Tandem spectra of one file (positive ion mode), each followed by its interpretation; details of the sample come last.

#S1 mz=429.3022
over 30%: m/z 81.0702 [C6H9+],93.0700 [C7H9+],95.0857 [C7H11+],99.0805 [C6H11O+],107.0857 [C8H11+],109.1013 [C8H13+],145.1017 [C11H13+],157.1014 [C12H13+],227.0361,389.2328,393.2793 [C27H37O2+ loss of 2 H2O],410.2780,411.2920 [C27H39O3+ loss of H2O],429.2989 [precursor]
ID: Ion formula probably C27H41O4+. tR 175 s.

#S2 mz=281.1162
up to 5%: m/z 126.0914,188.0786,245.1548,264.1075
5 to 30%: m/z 108.0525,125.0962,145.0648 [C10H9O+],161.0599 [C10H9O2+],187.0755 [C12H11O2+ loss of C6H6O],239.1072 [C16H15O2+ loss of C2H2O],263.1054 [C18H15O2+ loss of H2O]
over 30%: m/z 107.0492 [C7H7O+],133.0648 [C9H9O+],281.1164 [precursor]
ID: Composition C18H17O3+; not identified further. tR 165 s.
Chance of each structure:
Enterolactone, O=C1OCC(Cc2cccc(O)c2)C1Cc1cccc(O)c1 as [M+H-H2O]+ (0.24)
O=CC(=Cc1ccc(O)cc1)CC=Cc1ccc(O)cc1 as [M+H]+ (0.09)
none of these (0.67)

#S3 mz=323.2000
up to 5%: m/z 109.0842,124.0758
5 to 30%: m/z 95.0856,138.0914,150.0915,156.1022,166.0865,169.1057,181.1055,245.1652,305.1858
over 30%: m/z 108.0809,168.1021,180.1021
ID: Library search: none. No formula scored well. Fragments with one fitting formula: 108.0809 C7H10N+, 95.0856 C7H11+. tR 169 s.

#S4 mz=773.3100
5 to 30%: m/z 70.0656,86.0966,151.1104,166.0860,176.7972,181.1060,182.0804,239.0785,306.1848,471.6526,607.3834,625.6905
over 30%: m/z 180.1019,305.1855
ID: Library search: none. No formula scored well. Fragments with one fitting formula: 86.0966 C5H12N+, 70.0656 C4H8N+. tR 168 s.

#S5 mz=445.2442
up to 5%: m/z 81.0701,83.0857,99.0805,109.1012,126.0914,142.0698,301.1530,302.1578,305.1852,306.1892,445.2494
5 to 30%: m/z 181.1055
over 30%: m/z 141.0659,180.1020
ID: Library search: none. Candidate ion formulas, none certain: C23H33N4O5+ (91% of fragment height). Fragments with one fitting formula: 141.0659 C6H9N2O2+. tR 169 s.

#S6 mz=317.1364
5 to 30%: m/z 109.1012 [C8H13+],121.1012,123.1168 [C9H15+],133.1013 [C10H13+],147.1169 [C11H15+],253.1951,254.1907,271.2061,281.1152,299.1997,300.1286,300.1960
over 30%: m/z 299.1248 [C16H20NaO4+ loss of H2O],317.1359 [precursor]
ID: Likely formula C16H22O5 ([M+Na]+, ion C16H22NaO5+). tR 167 s.
Chance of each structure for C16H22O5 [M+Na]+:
Tocopheronic acid, CC1=C(C)C(=O)C(CCC(C)(O)CCC(=O)O)=C(C)C1=O (0.14)
none of these (0.86)

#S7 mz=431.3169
over 30%: m/z 81.0701 [C6H9+],95.0856 [C7H11+],99.0804 [C6H11O+],107.0856 [C8H11+],109.1012 [C8H13+],145.1014 [C11H13+],159.1171 [C12H15+],251.1791,269.1898 [C19H25O+],377.2840 [C27H37O+ loss of 3 H2O],389.2316,395.2950 [C27H39O2+ loss of 2 H2O],413.3061 [C27H41O3+ loss of H2O],431.3160 [precursor]
ID: Composition C27H43O4+; not identified further. This scan alone may not settle the call. tR 172 s.

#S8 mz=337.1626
up to 5%: m/z 83.0857 [C6H11+],107.0856 [C8H11+],119.0855 [C9H11+],121.1011,123.0805 [C8H11O+],147.1168 [C11H15+],221.1527,319.1530 [C16H24NaO5+ loss of H2O]
5 to 30%: m/z 81.0701 [C6H9+],95.0856 [C7H11+],109.1013 [C8H13+],320.1908
over 30%: m/z 319.1882,337.1617 [precursor]
ID: Likely formula C16H26O6 ([M+Na]+, ion C16H26NaO6+). tR 178 s.

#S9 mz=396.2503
up to 5%: m/z 87.0442 [C4H7O2+],107.0854 [C8H11+],145.1012 [C11H13+],180.1024 [C10H14NO2+],351.2518 [C19H33N3O3+•]
5 to 30%: m/z 81.0701 [C6H9+],95.0856 [C7H11+],109.1013 [C8H13+],156.0771 [C6H10N3O2+],269.1888,299.1636 [C19H23O3+ loss of CH11N3O2],350.2442 [C19H32N3O3+ loss of CH2O2]
over 30%: m/z 110.0714 [C5H8N3+],396.2495 [precursor]
ID: Likely formula C20H33N3O5 ([M+H]+, ion C20H34N3O5+). tR 173 s.
Chance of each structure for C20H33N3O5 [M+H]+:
O=C(O)CCCCCCCCCCCCC(=O)NC(Cc1cnc[nH]1)C(=O)O (in silico) (0.15)
CCCCCCCCCCOC(=O)CCC(=O)NC(Cc1cnc[nH]1)C(=O)O (in silico) (0.03)
none of these (0.82)

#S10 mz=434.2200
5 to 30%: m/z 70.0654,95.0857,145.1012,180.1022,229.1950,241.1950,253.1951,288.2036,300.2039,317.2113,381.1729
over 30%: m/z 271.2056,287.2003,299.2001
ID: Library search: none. No formula scored well. Fragments with one fitting formula: 145.1012 C11H13+, 95.0857 C7H11+, 70.0654 C4H8N+. tR 166 s.

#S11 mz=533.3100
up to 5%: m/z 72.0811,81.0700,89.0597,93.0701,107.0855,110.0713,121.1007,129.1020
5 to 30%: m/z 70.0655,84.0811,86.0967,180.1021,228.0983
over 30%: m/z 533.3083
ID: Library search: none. No formula scored well. Fragments with one fitting formula: 107.0855 C8H11+, 93.0701 C7H9+, 89.0597 C4H9O2+, 86.0967 C5H12N+, 84.0811 C5H10N+, 81.0700 C6H9+, 72.0811 C4H10N+, 70.0655 C4H8N+. Often a marker: 86.0967 (leucine or isoleucine immonium), 84.0811 (lysine or pipecolate immonium), 70.0655 (proline immonium); isomers are possible. tR 169 s.

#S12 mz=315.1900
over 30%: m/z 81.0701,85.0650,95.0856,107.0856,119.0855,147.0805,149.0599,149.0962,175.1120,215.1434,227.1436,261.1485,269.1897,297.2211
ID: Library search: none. No formula scored well. Fragments with one fitting formula: 119.0855 C9H11+, 107.0856 C8H11+, 95.0856 C7H11+, 81.0701 C6H9+. tR 178 s.

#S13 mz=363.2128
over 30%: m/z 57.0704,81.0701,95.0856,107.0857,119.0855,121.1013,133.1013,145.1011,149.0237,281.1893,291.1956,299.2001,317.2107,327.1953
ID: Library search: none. No formula scored well. Fragments with one fitting formula: 145.1011 C11H13+, 133.1013 C10H13+, 119.0855 C9H11+, 107.0857 C8H11+, 95.0856 C7H11+, 81.0701 C6H9+, 57.0704 C4H9+. tR 173 s.

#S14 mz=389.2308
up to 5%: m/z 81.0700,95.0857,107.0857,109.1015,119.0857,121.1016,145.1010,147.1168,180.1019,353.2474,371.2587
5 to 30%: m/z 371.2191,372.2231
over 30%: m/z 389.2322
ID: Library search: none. Candidate ion formulas, none certain: C18H33N2O7+ (79% of fragment height). Neutral losses: H2O to 371.2191. Fragments with one fitting formula: 147.1168 C11H15+, 145.1010 C11H13+, 119.0857 C9H11+, 109.1015 C8H13+, 107.0857 C8H11+, 95.0857 C7H11+, 81.0700 C6H9+. tR 172 s.

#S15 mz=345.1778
5 to 30%: m/z 70.0654 [C4H8N+],81.0702 [C6H9+],95.0856 [C7H11+],121.0650 [C8H9O+],133.1337 [C6H17N2O+],178.0839,190.0839,202.0838,273.1844,281.0692,291.1945,328.1715
over 30%: m/z 327.1677 [C14H23N4O5+ loss of H2O],345.1781 [precursor]
ID: Ion formula probably C14H25N4O6+. This spectrum alone may not be enough to confirm it. tR 170 s.

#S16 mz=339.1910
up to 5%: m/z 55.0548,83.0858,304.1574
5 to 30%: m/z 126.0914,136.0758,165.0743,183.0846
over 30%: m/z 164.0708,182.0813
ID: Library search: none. Candidate ion formulas, none certain: C17H27N2O5+ (79% of fragment height). Under C17H27N2O5+: peaks explained: 182.0813 C9H12NO3+, 164.0708 C9H10NO2+, 136.0758 C8H10NO+, 126.0914 C7H12NO+. tR 170 s.

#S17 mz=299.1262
5 to 30%: m/z 133.1012 [C10H13+],171.1172 [C13H15+]
over 30%: m/z 81.0702 [C6H9+],95.0855 [C7H11+],107.0492 [C7H7O+],107.0855 [C8H11+],121.1010,133.0649 [C9H9O+],187.0756 [C12H11O2+],235.1690,253.1953,263.1057 [C18H15O2+ loss of 2 H2O],263.1631,281.1162 [C18H17O3+ loss of H2O]
ID: Tentatively Enterolactone, O=C1OCC(Cc2cccc(O)c2)C1Cc1cccc(O)c1 (C18H18O4, [M+H]+). This scan alone may not settle the call. tR 167 s.
Chance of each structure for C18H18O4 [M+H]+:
Enterolactone, O=C1OCC(Cc2cccc(O)c2)C1Cc1cccc(O)c1 (0.50)
4,5-bis[(3-hydroxyphenyl)methyl]oxolan-3-one, O=C1COC(Cc2cccc(O)c2)C1Cc1cccc(O)c1 (0.03)
none of these (0.47)

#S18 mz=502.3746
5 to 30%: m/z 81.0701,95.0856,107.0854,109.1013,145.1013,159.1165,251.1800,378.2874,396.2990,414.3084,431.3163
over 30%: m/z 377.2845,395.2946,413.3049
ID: Likely formula C27H48O7 ([M+NH4]+, ion C27H52NO7+). tR 172 s.

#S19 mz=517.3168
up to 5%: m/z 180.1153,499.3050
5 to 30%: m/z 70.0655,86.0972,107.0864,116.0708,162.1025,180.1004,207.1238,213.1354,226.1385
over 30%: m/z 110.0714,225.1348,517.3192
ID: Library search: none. No formula scored well. Fragments with one fitting formula: 116.0708 C5H10NO2+, 107.0864 C8H11+, 86.0972 C5H12N+, 70.0655 C4H8N+. tR 167 s.

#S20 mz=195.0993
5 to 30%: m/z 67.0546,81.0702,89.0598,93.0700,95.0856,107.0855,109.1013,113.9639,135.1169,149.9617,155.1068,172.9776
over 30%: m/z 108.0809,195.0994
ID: Ion formula probably C9H16NaO3+. This spectrum alone may not be enough to confirm it. tR 174 s.

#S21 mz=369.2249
5 to 30%: m/z 81.0702 [C6H9+],93.0699 [C7H9+],95.0856 [C7H11+],108.0806,109.1013 [C8H13+],135.1171 [C10H15+],168.1020,180.1022,269.1902,287.1996,305.1836,315.1938,333.2063
over 30%: m/z 369.2249 [precursor]
ID: Ion formula probably C18H34NaO6+. This spectrum alone may not be enough to confirm it. tR 176 s.

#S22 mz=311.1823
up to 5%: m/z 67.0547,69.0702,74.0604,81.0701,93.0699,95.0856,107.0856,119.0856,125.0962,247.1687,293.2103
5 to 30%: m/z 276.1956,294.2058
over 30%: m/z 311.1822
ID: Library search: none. No formula scored well. Fragments with one fitting formula: 119.0856 C9H11+, 107.0856 C8H11+, 95.0856 C7H11+, 93.0699 C7H9+, 81.0701 C6H9+, 74.0604 C3H8NO+, 69.0702 C5H9+, 67.0547 C5H7+. tR 172 s.

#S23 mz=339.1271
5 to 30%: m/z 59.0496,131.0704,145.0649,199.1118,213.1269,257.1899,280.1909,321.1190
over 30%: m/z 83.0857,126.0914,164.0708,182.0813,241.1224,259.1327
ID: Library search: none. No formula scored well. Fragments with one fitting formula: 83.0857 C6H11+, 59.0496 C3H7O+. tR 177 s.

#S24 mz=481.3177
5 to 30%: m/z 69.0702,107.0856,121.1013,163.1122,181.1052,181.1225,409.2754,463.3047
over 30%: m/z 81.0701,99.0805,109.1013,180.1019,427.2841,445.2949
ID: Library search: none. Candidate ion formulas, none certain: C28H41N4O3+ (92% of fragment height). Neutral losses: 2 H2O to 445.2949, 3 H2O to 427.2841. Fragments with one fitting formula: 163.1122 C11H15O+, 109.1013 C8H13+, 107.0856 C8H11+, 81.0701 C6H9+, 69.0702 C5H9+. tR 168 s.

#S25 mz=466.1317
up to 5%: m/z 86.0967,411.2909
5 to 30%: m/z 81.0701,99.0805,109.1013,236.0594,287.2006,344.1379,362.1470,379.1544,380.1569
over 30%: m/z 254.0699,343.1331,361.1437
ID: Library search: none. No formula scored well. Fragments with one fitting formula: 109.1013 C8H13+, 81.0701 C6H9+. tR 166 s.

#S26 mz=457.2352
5 to 30%: m/z 107.0492 [C7H7O+],109.1012 [C8H13+],125.1073 [C7H13N2+],130.0864 [C6H12NO2+],143.1178 [C7H15N2O+],207.1210,292.1534 [C16H22NO4+],310.1833,457.2335 [precursor]
over 30%: m/z 126.0914 [C7H12NO+],144.1019 [C7H14NO2+],206.1177 [C12H16NO2+],291.1698 [C16H23N2O3+],309.1800 [C16H25N2O4+]
ID: Ion formula probably C25H33N2O6+. tR 170 s.
Chance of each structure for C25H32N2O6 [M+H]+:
O=C(O)CCCN(CCCNC(=O)CCc1ccc(O)cc1)C(=O)CCc1ccc(O)cc1 (in silico) (0.12)
none of these (0.88)

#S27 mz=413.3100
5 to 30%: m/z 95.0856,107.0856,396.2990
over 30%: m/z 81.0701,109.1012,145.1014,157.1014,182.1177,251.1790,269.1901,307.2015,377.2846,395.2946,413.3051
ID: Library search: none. No formula scored well. Fragments with one fitting formula: 157.1014 C12H13+, 145.1014 C11H13+, 109.1012 C8H13+, 107.0856 C8H11+, 95.0856 C7H11+, 81.0701 C6H9+. tR 171 s.

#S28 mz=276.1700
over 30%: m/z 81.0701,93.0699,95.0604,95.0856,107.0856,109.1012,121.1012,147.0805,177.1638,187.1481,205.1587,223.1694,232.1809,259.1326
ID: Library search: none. Candidate ion formulas, none certain: C15H22N3O2+ (96% of fragment height). Neutral losses: CO2 to 232.1809. Fragments with one fitting formula: 109.1012 C8H13+, 107.0856 C8H11+, 95.0856 C7H11+, 95.0604 C5H7N2+, 93.0699 C7H9+, 81.0701 C6H9+. tR 176 s.

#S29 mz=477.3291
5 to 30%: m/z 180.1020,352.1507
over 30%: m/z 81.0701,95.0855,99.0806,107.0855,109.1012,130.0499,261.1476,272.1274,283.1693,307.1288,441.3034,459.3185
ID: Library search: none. No formula scored well. Neutral losses: H2O to 459.3185. Fragments with one fitting formula: 130.0499 C5H8NO3+, 109.1012 C8H13+, 107.0855 C8H11+, 95.0855 C7H11+, 81.0701 C6H9+. tR 170 s.

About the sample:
Organism: Rattus norvegicus
Mass spectrometer: Q Exactive
Material: feces
Project: ONR RatStudy
